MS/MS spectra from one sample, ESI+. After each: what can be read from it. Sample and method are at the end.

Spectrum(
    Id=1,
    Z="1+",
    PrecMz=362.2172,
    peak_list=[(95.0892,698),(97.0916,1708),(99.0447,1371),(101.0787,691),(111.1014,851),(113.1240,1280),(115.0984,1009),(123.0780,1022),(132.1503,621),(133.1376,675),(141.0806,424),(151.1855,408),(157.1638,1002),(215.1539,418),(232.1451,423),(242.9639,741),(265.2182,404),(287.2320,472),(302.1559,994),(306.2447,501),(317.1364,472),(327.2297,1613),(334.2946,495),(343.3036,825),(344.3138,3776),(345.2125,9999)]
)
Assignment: Ion formula C17H32NO7+; adduct and structure open. A better scan would help confirm this. Eluted at 12.7 min.

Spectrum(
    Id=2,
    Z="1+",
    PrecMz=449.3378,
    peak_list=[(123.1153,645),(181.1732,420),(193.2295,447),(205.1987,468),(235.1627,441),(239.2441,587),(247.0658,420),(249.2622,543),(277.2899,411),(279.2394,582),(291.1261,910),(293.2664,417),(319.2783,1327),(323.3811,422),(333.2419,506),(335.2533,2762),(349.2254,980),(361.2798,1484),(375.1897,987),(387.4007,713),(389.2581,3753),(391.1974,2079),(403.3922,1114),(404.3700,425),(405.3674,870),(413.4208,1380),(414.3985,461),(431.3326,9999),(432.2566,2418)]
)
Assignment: Tentative composition C26H45N2O4+. Eluted at 11.9 min.

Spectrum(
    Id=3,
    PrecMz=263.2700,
    peak_list=[(104.9923,1371),(132.1385,9999,"C7H18NO+"),(245.1539,811)]
)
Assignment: Tentative composition C14H35N2O2+. Eluted at 12.0 min.

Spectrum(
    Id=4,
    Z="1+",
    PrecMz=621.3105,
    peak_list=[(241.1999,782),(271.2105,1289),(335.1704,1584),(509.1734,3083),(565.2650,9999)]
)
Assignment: Ion formula C33H51O7P2+; adduct and structure open. A better scan would help confirm this. Eluted at 12.4 min.

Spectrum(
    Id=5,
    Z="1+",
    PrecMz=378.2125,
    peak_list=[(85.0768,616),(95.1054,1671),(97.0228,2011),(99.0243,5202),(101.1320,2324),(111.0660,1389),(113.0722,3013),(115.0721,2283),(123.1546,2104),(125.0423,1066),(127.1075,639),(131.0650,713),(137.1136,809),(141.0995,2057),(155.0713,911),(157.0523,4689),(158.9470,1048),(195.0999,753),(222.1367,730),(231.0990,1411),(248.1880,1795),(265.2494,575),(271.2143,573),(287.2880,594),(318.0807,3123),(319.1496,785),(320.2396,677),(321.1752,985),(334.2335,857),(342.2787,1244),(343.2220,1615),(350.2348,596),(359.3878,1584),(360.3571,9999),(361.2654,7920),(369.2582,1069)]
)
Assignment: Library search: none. No confident formula. Fragments with one fitting formula: 111.0660 C4H7N4+, 101.1320 C7H17+. Eluted at 12.3 min.

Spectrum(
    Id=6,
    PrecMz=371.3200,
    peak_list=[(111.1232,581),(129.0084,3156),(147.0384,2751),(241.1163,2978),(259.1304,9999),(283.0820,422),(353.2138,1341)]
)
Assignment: Likely siloxane background ion. A better scan would help confirm this. Eluted at 11.9 min.

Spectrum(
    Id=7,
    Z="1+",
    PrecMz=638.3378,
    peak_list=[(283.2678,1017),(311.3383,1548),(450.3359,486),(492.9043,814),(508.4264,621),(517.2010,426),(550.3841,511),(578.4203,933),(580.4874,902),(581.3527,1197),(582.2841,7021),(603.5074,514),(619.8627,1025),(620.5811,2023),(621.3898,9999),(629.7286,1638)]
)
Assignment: Tentative composition C33H54NO7P2+. Another ion of the same compound would help confirm this. Eluted at 12.2 min.

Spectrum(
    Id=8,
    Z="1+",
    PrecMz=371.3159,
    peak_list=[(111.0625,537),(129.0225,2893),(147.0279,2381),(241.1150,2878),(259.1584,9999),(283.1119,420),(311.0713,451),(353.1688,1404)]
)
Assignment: Ion formula C22H43O4+; adduct and structure open. A better scan would help confirm this. Some main peaks are unassigned, so the spectrum may be mixed. Eluted at 12.2 min.

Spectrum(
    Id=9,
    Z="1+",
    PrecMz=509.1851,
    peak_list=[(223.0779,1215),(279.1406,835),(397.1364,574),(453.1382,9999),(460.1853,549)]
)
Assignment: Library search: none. Candidate ion formulas, none certain: C26H29N4O5S+ (72% of fragment height). Eluted at 12.3 min.

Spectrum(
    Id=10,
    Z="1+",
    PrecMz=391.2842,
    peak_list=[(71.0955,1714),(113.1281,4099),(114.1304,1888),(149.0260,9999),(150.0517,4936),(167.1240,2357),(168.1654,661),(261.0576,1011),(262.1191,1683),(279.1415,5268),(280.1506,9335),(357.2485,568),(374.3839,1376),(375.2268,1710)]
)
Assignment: Tentative composition C24H39O4+. Some main peaks are unassigned, so the spectrum may be mixed. Eluted at 11.7 min.

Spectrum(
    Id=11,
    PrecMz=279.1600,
    peak_list=[(95.0852,487,"C7H11+"),(107.0854,264,"C8H11+"),(109.0648,249,"C7H9O+"),(109.1012,744,"C8H13+"),(111.0441,270,"C6H7O2+"),(111.0801,223,"C7H11O+"),(121.1014,506,"C9H13+"),(123.0805,502,"C8H11O+"),(123.1169,515,"C9H15+"),(135.1169,227,"C10H15+"),(137.0962,629,"C9H13O+"),(137.1327,336,"C10H17+"),(139.1118,234,"C9H15O+"),(149.0236,1053,"C8H5O3+"),(149.1329,285,"C11H17+"),(151.1115,251,"C10H15O+"),(151.1486,270,"C11H19+"),(161.1318,239,"C12H17+"),(163.1121,266,"C11H15O+"),(173.1323,225,"C13H17+"),(177.1279,380,"C12H17O+"),(191.1050,756),(191.1431,366,"C13H19O+"),(217.1202,236),(219.1005,254),(219.1743,294),(221.1158,380),(233.1163,377),(233.1535,510,"C15H21O2+"),(243.1379,494,"C16H19O2+"),(243.2105,298),(261.1108,549),(261.1480,829,"C16H21O3+"),(261.1844,663),(261.2219,696),(279.1571,9999,"C16H23O4+ (precursor)")]
)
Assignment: Tentative composition C16H23O4+. Eluted at 11.7 min.

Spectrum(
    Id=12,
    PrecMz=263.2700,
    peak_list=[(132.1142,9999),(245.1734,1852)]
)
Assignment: Tentative composition C14H35N2O2+. A better scan would help confirm this. Eluted at 11.7 min.

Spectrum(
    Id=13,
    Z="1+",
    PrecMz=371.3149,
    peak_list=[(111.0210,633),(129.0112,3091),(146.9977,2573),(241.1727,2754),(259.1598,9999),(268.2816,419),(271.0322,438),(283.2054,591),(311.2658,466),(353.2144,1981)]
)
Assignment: Ion formula C22H43O4+; adduct and structure open. A better scan would help confirm this. Some main peaks are unassigned, so the spectrum may be mixed. Eluted at 11.7 min.

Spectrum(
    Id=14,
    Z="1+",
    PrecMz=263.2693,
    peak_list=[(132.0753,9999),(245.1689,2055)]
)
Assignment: Tentative composition C14H35N2O2+. A better scan would help confirm this. Some main peaks are unassigned, so the spectrum may be mixed. Eluted at 13.0 min.

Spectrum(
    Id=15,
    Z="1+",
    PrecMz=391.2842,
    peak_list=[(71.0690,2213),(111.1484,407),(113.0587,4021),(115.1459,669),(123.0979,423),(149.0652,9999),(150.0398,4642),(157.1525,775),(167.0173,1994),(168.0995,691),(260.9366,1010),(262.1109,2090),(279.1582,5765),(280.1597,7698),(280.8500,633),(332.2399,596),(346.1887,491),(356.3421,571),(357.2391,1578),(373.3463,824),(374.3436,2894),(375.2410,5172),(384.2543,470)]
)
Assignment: Ion C24H39O4+, likely [M+H]+ of C24H38O4; structure open. Some main peaks are unassigned, so the spectrum may be mixed. Eluted at 12.6 min.

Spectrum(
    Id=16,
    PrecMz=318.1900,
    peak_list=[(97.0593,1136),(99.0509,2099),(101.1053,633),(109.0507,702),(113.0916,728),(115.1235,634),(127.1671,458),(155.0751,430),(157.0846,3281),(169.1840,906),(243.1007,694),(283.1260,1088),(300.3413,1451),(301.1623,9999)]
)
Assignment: Ion formula C15H28NO6+; adduct and structure open. A better scan would help confirm this. Eluted at 12.7 min.

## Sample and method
Source: Homo sapiens
MS platform: LTQ Velos ETD
Study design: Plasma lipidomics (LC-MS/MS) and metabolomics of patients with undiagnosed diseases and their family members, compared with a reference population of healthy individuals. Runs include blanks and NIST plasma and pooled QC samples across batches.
Method: LC-MS/MS lipidomics, positive mode
Material: blood plasma
Study: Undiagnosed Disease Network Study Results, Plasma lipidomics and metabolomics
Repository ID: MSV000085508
